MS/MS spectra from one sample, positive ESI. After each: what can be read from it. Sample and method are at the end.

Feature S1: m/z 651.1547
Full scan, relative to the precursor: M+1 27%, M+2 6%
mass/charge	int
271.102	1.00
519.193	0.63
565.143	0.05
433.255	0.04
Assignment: Ranked ion formulas (unconfirmed): C21H37N2O17P2+, score 0.11. Eluted at 53.5 min. Energy setting: 35.

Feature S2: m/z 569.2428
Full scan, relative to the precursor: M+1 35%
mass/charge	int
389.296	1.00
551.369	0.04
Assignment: Ranked ion formulas (unconfirmed): C28H43O8P2+, score 0.21. Eluted at 54.7 min. Energy setting: 35.

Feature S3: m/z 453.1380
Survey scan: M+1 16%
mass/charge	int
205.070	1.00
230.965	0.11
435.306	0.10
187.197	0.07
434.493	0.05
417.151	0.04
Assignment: Ranked ion formulas (unconfirmed): C15H26N4O10P+, score 0.55. The first would be C15H25N4O10P as [M+H]+. Eluted at 53.1 min. Energy setting: 35.

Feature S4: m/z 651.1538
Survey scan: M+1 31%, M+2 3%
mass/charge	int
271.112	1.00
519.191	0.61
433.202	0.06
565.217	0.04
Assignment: Composition C29H31O17+; not identified further. This scan alone may not settle the call. Eluted at 54.2 min. Energy setting: 35.
Peak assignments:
  m/z 271.112 C20H15O+

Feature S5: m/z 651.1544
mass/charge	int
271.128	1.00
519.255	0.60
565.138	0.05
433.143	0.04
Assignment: Composition C29H31O17+; not identified further. This scan alone may not settle the call. Some main peaks are unassigned, so the spectrum may be mixed. The spectrum may be mixed. Eluted at 54.4 min. Energy setting: 35.

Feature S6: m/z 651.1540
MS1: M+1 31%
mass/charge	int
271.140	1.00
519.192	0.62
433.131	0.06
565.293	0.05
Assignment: Composition C29H31O17+; not identified further. This scan alone may not settle the call. Eluted at 54.2 min. Energy setting: 35.

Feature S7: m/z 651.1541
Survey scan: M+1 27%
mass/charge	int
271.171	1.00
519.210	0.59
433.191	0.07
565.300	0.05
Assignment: Composition C29H31O17+; not identified further. This scan alone may not settle the call. Eluted at 54.1 min. Energy setting: 35.

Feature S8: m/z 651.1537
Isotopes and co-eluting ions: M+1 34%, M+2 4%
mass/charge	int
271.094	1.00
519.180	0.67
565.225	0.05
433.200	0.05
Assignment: Composition C29H31O17+; not identified further. This scan alone may not settle the call. Eluted at 54.4 min. Energy setting: 35.

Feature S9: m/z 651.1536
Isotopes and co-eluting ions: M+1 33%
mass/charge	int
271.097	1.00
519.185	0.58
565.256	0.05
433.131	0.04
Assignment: Ranked ion formulas (unconfirmed): C27H32NaO17+, score 0.77. The first would be C27H32O17 as [M+Na]+. Assuming C27H32NaO17+: fragments: 433.131 C16H26NaO12+, 271.097 C16H15O4+. Eluted at 53.0 min. Energy setting: 35.

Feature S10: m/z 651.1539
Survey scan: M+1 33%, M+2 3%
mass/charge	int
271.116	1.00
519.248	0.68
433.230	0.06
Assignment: Composition C29H31O17+; not identified further. This scan alone may not settle the call. Eluted at 54.1 min. Energy setting: 35.

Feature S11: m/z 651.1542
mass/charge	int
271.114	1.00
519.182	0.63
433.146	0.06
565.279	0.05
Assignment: Composition C29H31O17+; not identified further. This scan alone may not settle the call. The spectrum may be mixed. Eluted at 54.2 min. Energy setting: 35.

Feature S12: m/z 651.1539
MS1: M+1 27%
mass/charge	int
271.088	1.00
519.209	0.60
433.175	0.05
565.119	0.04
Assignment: Composition C29H31O17+; not identified further. This scan alone may not settle the call. Some main peaks are unassigned, so the spectrum may be mixed. Eluted at 54.4 min. Energy setting: 35.

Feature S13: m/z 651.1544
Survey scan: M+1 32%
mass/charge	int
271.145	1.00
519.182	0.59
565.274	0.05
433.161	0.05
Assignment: Ranked ion formulas (unconfirmed): C23H32N4O16P+, score 0.16. Eluted at 54.6 min. Energy setting: 35.

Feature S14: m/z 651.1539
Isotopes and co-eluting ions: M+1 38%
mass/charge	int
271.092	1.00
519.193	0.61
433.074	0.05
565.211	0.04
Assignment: Ranked ion formulas (unconfirmed): C23H32N4O16P+, score 0.15. Eluted at 54.0 min. Energy setting: 35.

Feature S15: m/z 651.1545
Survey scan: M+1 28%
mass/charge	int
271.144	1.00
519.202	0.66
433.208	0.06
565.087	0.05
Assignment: Ranked ion formulas (unconfirmed): C21H37N2O17P2+, score 0.09. Eluted at 52.8 min. Energy setting: 35.

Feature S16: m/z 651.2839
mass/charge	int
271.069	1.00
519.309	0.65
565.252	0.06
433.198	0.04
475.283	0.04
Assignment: Ranked ion formulas (unconfirmed): C37H42F3N2O3S+, score 0.34. The spectrum may be mixed. Eluted at 54.3 min. Energy setting: 35.

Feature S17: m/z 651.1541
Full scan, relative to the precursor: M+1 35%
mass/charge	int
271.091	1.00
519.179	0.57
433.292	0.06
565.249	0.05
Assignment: Composition C29H31O17+; not identified further. This scan alone may not settle the call. Some main peaks are unassigned, so the spectrum may be mixed. Eluted at 52.7 min. Energy setting: 35.

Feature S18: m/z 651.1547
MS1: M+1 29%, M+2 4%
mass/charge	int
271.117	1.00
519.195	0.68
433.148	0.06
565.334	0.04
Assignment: Composition C29H31O17+; not identified further. This scan alone may not settle the call. Eluted at 52.6 min. Energy setting: 35.
Peak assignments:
  m/z 433.148 C22H25O9+
  m/z 271.117 C13H19O6+

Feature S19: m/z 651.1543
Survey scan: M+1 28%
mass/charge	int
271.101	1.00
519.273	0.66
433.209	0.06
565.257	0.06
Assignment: Composition C29H31O17+; not identified further. This scan alone may not settle the call. Eluted at 54.1 min. Energy setting: 35.

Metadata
Listed for the study as a whole: Petroselinum crispum, blank sample
MS platform: LTQ-FT (Thermo Fisher Scientific)
This injection: treatment: cultivation shelf grown, 15N labeled; cultivar: Paramount; tissue: root; organism: Petroselinum crispum
Project: LC-MS analysis of parsley
